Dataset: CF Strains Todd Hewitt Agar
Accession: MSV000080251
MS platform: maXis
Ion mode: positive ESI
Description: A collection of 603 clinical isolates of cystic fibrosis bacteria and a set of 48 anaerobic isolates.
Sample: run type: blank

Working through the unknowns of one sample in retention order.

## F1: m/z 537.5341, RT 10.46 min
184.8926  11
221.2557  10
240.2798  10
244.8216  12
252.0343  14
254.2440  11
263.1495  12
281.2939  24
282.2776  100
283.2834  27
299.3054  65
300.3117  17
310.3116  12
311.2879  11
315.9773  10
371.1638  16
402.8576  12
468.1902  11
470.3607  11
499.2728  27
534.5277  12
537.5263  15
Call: Tentative composition C34H69N2O2+.

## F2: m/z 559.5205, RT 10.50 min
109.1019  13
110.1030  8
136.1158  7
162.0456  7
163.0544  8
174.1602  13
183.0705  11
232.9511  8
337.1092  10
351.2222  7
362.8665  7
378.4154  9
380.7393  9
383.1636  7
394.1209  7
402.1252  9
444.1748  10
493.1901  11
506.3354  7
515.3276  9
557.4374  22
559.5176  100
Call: Tentative composition C34H68N2NaO2+. This ion alone may not settle the call.

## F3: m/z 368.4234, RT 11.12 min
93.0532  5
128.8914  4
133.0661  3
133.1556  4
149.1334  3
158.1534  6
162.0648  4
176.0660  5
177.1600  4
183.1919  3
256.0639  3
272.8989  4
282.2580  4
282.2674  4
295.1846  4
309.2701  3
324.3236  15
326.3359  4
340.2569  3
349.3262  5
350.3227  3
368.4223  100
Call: Tentative composition C25H54N+. This scan alone may not settle the call.

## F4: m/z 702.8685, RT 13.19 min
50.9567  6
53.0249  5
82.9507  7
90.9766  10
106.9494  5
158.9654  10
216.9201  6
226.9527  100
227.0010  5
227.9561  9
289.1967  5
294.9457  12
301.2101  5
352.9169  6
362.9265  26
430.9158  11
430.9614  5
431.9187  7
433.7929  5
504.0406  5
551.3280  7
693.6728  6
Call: Likely salt cluster ion: C10H6O16F6Na9+. This scan alone may not settle the call. (p = 0.87)
